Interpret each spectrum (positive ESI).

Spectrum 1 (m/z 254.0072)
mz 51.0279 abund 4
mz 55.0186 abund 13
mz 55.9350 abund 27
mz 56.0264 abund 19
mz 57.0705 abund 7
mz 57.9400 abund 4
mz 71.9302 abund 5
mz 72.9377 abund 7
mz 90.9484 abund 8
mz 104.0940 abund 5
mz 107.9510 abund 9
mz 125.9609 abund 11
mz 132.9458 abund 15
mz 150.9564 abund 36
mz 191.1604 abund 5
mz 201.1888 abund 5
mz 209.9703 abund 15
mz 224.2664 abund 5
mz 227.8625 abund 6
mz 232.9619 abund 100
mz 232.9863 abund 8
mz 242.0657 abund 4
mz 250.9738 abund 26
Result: Likely inorganic or metal-containing ion. RT = 392 s

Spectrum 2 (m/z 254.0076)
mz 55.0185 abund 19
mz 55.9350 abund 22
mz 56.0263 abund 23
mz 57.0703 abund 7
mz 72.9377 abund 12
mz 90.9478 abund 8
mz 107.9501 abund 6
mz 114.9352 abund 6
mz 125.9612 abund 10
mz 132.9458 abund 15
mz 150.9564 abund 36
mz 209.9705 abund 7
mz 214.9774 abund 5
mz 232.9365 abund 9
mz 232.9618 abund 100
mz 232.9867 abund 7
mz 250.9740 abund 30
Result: Likely inorganic or metal-containing ion. RT = 228 s

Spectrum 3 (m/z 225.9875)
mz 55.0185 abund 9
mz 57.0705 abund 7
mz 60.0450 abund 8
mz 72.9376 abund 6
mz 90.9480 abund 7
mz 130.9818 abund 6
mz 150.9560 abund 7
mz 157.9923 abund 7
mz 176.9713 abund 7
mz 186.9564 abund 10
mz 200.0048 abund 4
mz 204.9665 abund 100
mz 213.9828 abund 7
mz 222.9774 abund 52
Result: Likely inorganic or metal-containing ion. RT = 99 s

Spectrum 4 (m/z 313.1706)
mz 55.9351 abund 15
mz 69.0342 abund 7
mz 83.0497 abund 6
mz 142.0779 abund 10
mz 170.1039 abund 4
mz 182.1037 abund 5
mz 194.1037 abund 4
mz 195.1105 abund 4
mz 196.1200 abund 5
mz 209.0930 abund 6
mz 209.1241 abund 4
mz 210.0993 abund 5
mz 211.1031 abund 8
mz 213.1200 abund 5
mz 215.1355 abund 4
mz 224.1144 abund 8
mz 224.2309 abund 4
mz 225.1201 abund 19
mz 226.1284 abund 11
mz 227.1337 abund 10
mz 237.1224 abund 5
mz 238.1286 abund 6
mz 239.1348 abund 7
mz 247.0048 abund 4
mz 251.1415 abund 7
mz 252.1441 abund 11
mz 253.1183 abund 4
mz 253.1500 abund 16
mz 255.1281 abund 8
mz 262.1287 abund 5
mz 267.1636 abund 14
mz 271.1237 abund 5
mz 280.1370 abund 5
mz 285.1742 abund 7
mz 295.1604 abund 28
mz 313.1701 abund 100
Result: Precursor loses H2O to 295.1604, C3H6 to 271.1237, C2H4O2 to 253.1500. By mass alone: 170.1039 C6H12N5O+, 83.0497 C5H7O+, 69.0342 C4H5O+. No formula scored well. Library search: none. RT = 122 s

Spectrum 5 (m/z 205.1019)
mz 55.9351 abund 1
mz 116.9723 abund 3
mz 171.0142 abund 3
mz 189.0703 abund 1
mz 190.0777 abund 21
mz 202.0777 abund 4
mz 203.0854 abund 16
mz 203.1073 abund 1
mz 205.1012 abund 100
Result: Ion formula C16H13+; adduct and structure open. RT = 405 s

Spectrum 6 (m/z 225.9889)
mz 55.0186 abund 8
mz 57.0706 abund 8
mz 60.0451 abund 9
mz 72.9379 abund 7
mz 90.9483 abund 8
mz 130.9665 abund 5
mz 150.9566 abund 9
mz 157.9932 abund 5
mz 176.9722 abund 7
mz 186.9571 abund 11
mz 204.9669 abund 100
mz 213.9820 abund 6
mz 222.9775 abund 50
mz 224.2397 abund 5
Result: Likely inorganic or metal-containing ion. RT = 167 s

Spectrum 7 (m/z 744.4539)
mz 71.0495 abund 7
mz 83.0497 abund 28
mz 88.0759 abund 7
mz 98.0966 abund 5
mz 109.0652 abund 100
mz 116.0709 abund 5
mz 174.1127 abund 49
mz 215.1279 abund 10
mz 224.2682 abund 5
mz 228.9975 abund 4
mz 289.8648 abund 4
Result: Main product ions: 174.1127 C8H16NO3+, 109.0652 C7H9O+, 83.0497 C5H7O+. Tentative composition C38H66NO13+. Class: Organooxygen compounds. RT = 400 s

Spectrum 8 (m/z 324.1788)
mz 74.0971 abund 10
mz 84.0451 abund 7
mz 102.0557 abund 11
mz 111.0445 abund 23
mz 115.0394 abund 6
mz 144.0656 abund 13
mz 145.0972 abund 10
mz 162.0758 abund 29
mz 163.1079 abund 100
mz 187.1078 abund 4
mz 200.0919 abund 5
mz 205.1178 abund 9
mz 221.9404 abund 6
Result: By mass alone: 163.1079 C6H15N2O3+, 145.0972 C6H13N2O2+, 144.0656 C6H10NO3+, 115.0394 C5H7O3+, 111.0445 C6H7O2+, 102.0557 C4H8NO2+, 84.0451 C4H6NO+, 74.0971 C4H12N+. No formula scored well. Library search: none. RT = 182 s

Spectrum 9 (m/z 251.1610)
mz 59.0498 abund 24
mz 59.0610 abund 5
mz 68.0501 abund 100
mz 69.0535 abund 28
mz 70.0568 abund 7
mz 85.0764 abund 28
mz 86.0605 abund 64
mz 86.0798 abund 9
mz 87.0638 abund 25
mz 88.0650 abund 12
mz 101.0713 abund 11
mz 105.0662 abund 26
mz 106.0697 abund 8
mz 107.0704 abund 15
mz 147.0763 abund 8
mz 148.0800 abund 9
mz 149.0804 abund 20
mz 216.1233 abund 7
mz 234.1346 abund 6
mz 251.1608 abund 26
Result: By mass alone: 147.0763 C5H11N2O3+, 107.0704 C4H11O3+, 105.0662 C3H9N2O2+, 101.0713 C4H9N2O+, 86.0605 C4H8NO+, 85.0764 C4H9N2+, 59.0498 C3H7O+. Candidate ion formulas, none certain: C10H23N2O5+ 0.28. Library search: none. RT = 33 s

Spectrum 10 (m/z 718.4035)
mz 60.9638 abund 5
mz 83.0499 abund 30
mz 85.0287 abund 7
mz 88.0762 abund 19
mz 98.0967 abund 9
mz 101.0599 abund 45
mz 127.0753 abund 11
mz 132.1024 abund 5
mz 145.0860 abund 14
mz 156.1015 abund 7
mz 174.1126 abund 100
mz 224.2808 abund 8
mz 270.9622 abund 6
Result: Fragments: 174.1126 C8H16NO3+, 101.0599 C5H9O2+. [M+H]+ of C35H59NO14; a weak lead is COC1C(O)CC(=O)OC(C)C(O)C=CC=CC(O)C(C)CC(CC=O)C1OC1OC(C)C(OC2CC(C)(O)C(O)C(C)O2)C(N(C)C)C1O or something close to it. Class: Organooxygen compounds. RT = 261 s.
Candidates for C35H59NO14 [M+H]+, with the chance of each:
- COC1C(O)CC(=O)OC(C)C(O)C=CC=CC(O)C(C)CC(CC=O)C1OC1OC(C)C(OC2CC(C)(O)C(O)C(C)O2)C(N(C)C)C1O (35%)
- none of these (65%)

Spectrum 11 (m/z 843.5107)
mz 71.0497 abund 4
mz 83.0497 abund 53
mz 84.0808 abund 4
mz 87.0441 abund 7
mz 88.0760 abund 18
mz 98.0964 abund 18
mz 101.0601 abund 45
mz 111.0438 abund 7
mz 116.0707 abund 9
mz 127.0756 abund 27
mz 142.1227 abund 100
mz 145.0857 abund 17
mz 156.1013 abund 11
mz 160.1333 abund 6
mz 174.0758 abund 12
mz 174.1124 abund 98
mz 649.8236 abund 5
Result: By mass alone: 142.1227 C8H16NO+, 127.0756 C7H11O2+, 116.0707 C5H10NO2+, 101.0601 C5H9O2+, 98.0964 C6H12N+, 88.0760 C4H10NO+, 87.0441 C4H7O2+, 83.0497 C5H7O+. No formula scored well. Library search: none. RT = 263 s

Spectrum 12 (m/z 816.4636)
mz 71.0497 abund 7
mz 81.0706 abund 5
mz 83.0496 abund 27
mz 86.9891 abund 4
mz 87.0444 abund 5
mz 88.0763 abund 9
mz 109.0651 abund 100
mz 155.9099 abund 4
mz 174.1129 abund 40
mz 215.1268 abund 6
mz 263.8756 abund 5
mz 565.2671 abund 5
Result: [M+H]+ of C41H67NO15; a weak lead is midecamycin, CCC(=O)OC1CC(=O)OC(C)CC=CC=CC(O)C(C)CC(CC=O)C(OC2OC(C)C(OC3CC(C)(O)C(OC(=O)CC)C(C)O3)C(N(C)C)C2O)C1OC or something close to it. What was isolated is the M+2 isotope of that ion. RT = 358 s

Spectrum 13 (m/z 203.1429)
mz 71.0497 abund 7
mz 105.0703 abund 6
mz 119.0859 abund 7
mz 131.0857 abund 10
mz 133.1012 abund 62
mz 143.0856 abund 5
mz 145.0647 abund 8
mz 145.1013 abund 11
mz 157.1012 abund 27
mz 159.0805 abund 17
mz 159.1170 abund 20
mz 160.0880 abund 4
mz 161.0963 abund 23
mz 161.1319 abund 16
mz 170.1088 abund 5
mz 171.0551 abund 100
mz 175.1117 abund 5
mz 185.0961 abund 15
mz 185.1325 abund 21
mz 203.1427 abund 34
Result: Precursor loses H2O to 185.1325, C2H2O to 161.1319, C3H6 to 161.0963, C2H6O to 157.1012. Main product ions: 161.0963 C11H13O+, 157.1012 C12H13+, 133.1012 C10H13+. Ion formula C14H19O+; adduct and structure open. RT = 447 s

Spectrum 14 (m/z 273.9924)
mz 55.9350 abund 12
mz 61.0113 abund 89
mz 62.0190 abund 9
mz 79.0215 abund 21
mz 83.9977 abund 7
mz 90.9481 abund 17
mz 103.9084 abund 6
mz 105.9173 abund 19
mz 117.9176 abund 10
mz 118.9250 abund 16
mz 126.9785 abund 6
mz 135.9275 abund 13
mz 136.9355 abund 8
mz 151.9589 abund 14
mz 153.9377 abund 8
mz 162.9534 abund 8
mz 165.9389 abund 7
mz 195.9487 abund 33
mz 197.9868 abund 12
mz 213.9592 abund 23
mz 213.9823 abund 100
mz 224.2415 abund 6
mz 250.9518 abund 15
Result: Likely inorganic or metal-containing ion. RT = 52 s

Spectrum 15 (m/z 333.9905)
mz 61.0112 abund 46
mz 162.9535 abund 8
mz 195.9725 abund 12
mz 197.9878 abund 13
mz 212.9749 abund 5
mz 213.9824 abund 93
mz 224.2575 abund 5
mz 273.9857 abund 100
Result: Likely inorganic or metal-containing ion. RT = 43 s

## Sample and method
Instrument: Q Exactive HF
Preparation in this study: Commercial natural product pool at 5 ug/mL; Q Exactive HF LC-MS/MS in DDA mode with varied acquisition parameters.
Dose: 5 ug/mL
Method: DDA, MS2 resolution 15K
Material: commercial natural products pool
Title: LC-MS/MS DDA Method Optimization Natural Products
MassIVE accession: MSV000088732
